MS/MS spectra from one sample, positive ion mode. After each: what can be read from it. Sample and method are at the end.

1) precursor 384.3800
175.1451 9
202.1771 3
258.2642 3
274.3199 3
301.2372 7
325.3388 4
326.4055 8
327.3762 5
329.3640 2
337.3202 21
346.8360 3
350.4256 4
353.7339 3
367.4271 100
Best ion formula, uncertain: C24H50NO2+. This scan alone may not settle the call. Some main peaks are unassigned, so the spectrum may be mixed. Observed at 1800 s.

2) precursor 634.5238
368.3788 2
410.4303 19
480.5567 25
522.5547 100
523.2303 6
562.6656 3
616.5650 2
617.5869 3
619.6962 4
Reads as inorganic or metal-containing ion. Estimated probability 0.80. Observed at 1801 s.

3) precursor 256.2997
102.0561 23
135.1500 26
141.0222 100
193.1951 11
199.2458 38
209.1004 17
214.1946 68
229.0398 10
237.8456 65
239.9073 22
Best ion formula, uncertain: C17H38N+. Some main peaks are unassigned, so the spectrum may be mixed. Observed at 1803 s.

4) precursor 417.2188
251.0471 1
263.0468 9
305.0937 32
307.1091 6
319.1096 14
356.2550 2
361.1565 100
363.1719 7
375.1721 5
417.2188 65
Precursor loses C4H8 to 361.1565. Formula candidates: C24H34O4P+ 0.15. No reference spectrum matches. Observed at 1804 s.

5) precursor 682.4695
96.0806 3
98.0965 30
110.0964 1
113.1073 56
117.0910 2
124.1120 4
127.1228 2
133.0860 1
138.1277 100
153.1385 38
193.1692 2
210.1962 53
Low-mass fragments fit 153.1385 C9H17N2+, 138.1277 C9H16N+, 113.1073 C6H13N2+, 98.0965 C6H12N+. No confident formula. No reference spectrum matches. Observed at 1810 s.

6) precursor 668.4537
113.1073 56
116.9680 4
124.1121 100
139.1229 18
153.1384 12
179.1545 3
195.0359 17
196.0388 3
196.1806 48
Low-mass fragments fit 153.1384 C9H17N2+, 139.1229 C8H15N2+, 124.1121 C8H14N+, 113.1073 C6H13N2+. No confident formula. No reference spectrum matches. Observed at 1810 s.

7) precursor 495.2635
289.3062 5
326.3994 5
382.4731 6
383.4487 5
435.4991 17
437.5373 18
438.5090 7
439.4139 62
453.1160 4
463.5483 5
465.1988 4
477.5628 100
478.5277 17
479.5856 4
Ion formula C28H41NaO4P+; adduct and structure open. This ion alone may not settle the call. Observed at 1819 s.

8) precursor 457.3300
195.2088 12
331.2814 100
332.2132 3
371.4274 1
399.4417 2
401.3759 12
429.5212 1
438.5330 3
Best ion formula, uncertain: C29H45O4+. This scan alone may not settle the call. Observed at 1822 s.

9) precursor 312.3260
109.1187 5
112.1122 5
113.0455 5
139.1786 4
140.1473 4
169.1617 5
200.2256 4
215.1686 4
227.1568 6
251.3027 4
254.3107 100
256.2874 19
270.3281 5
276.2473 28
Best ion formula, uncertain: C20H42NO+. This scan alone may not settle the call. Some main peaks are unassigned, so the spectrum may be mixed. Observed at 1830 s.

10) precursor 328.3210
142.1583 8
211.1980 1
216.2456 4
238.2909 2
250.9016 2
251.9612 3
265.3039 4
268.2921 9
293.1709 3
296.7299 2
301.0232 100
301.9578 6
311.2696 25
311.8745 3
Ion formula C20H42NO2+; adduct and structure open. Some main peaks are unassigned, so the spectrum may be mixed. Observed at 1832 s.

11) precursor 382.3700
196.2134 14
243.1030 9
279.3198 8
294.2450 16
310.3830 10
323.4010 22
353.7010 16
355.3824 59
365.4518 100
Ion formula C24H48NO2+; adduct and structure open. This scan alone may not settle the call. Some main peaks are unassigned, so the spectrum may be mixed. Observed at 1833 s.

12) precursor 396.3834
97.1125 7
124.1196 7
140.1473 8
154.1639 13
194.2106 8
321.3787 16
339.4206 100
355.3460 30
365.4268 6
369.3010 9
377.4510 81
Best ion formula, uncertain: C25H50NO2+. This scan alone may not settle the call. Observed at 1837 s.

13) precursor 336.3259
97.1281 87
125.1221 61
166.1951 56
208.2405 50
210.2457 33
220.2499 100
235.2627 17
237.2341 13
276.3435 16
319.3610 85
Best ion formula, uncertain: C22H42NO+. This scan alone may not settle the call. Some main peaks are unassigned, so the spectrum may be mixed. Observed at 1838 s.

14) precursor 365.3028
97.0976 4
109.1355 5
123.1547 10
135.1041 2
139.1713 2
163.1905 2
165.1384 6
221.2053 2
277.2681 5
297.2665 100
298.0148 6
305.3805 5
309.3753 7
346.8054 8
Best ion formula, uncertain: C23H41O3+. This scan alone may not settle the call. Some main peaks are unassigned, so the spectrum may be mixed. Observed at 1843 s.

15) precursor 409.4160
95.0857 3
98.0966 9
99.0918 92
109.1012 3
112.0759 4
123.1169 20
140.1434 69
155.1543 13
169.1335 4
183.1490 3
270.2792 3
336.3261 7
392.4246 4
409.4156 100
Low-mass fragments fit 155.1543 C9H19N2+, 140.1434 C9H18N+, 123.1169 C9H15+, 99.0918 C5H11N2+, 98.0966 C6H12N+. Formula candidates: C26H53N2O+ 0.24. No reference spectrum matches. Observed at 1843 s.

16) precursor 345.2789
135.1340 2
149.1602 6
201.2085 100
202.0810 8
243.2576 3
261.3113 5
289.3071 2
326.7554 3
Best ion formula, uncertain: C23H37O2+. This scan alone may not settle the call. Some main peaks are unassigned, so the spectrum may be mixed. Observed at 1848 s.

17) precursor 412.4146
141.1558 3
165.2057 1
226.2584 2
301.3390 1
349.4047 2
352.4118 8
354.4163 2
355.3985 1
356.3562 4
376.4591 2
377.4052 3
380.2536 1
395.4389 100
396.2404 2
Best ion formula, uncertain: C26H54NO2+. Some main peaks are unassigned, so the spectrum may be mixed. Observed at 1849 s.

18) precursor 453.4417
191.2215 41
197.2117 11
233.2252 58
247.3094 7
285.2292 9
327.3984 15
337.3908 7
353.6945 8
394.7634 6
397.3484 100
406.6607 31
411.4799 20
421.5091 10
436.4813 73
Best ion formula, uncertain: C28H57N2O2+. This ion alone may not settle the call. Some main peaks are unassigned, so the spectrum may be mixed. Observed at 1851 s.

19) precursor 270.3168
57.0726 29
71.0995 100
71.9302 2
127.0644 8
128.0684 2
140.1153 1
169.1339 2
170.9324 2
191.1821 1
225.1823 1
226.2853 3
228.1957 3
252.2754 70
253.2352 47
Best ion formula, uncertain: C18H40N+. This scan alone may not settle the call. Some main peaks are unassigned, so the spectrum may be mixed. Observed at 1853 s.

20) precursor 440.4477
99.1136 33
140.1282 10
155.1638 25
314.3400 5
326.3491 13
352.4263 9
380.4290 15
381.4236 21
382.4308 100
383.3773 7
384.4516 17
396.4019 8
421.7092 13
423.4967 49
Best ion formula, uncertain: C28H58NO2+. This scan alone may not settle the call. Some main peaks are unassigned, so the spectrum may be mixed. Observed at 1854 s.

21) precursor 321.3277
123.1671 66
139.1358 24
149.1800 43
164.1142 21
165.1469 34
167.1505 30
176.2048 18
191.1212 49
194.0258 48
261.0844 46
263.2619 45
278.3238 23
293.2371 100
Best ion formula, uncertain: C21H41N2+. This scan alone may not settle the call. Some main peaks are unassigned, so the spectrum may be mixed. Observed at 1857 s.

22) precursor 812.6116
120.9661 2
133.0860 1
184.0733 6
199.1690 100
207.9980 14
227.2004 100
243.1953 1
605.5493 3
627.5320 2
Likely CCCCCCCCCCCC(=O)OCCOCCOCCOCCOCCOCCOCCOCCOCCOCCOC(=O)CCCCCCCCC or a close isomer (C42H82O13, [M+NH4]+). Estimated probability 0.76. Observed at 1857 s.
Peak assignments: 199.1690: C12H23O2+; 227.2004: C14H27O2+

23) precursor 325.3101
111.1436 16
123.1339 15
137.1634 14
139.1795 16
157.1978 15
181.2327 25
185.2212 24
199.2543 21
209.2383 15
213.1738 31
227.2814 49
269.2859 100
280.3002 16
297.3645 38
Best ion formula, uncertain: C21H41O2+. Some main peaks are unassigned, so the spectrum may be mixed. Observed at 1860 s.

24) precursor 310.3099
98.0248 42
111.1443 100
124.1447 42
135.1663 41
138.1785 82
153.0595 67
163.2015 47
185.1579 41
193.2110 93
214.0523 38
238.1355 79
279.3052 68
Best ion formula, uncertain: C20H40NO+. Some main peaks are unassigned, so the spectrum may be mixed. Observed at 1862 s.

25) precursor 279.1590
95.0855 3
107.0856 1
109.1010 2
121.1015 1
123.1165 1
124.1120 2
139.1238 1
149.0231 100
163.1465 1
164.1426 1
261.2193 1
Tentatively Dibutyl phthalate, CCCCOC(=O)c1ccccc1C(=O)OCCCC or a related isomer (C16H22O4, [M+H]+). Class: Benzene and substituted derivatives. Estimated probability 0.52. Observed at 1865 s.
Ranked candidates for C16H22O4 [M+H]+: Dibutyl phthalate, CCCCOC(=O)c1ccccc1C(=O)OCCCC 52%; Diisobutyl phthalate, CC(C)COC(=O)c1ccccc1C(=O)OCC(C)C 7%; MEHP, CCCCC(CC)COC(=O)c1ccccc1C(=O)O 5%; not listed 36%
Peak assignments: 149.0231: C8H5O3+

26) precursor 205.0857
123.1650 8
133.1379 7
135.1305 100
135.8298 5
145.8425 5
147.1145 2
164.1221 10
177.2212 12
Best ion formula, uncertain: C12H13O3+. This scan alone may not settle the call. Some main peaks are unassigned, so the spectrum may be mixed. Observed at 1868 s.

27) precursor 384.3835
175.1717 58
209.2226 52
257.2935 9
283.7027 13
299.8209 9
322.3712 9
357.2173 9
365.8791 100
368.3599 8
Best ion formula, uncertain: C24H50NO2+. Some main peaks are unassigned, so the spectrum may be mixed. Observed at 1869 s.

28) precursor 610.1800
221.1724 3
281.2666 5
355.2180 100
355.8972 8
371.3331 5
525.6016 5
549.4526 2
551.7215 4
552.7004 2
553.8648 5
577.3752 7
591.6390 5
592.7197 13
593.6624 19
Reads as siloxane background ion. This scan alone may not settle the call. Estimated probability 0.92. Observed at 1877 s.

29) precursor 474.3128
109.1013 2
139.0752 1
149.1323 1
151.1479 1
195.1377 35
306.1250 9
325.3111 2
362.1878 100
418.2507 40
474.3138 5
Precursor loses C4H8 to 418.2507. Formula candidates: C28H45NO3P+ 0.15. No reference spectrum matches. Observed at 1887 s.

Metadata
Organism or sample type: Homo sapiens
Mass spectrometer: LTQ Orbitrap Velos
This injection: material: primary human airway epithelial cells; time: 12 h; method: lipidomics LC-MS/MS positive mode, HSS T3 column, LTQ Orbitrap Velos; treatment: mock infection
Study: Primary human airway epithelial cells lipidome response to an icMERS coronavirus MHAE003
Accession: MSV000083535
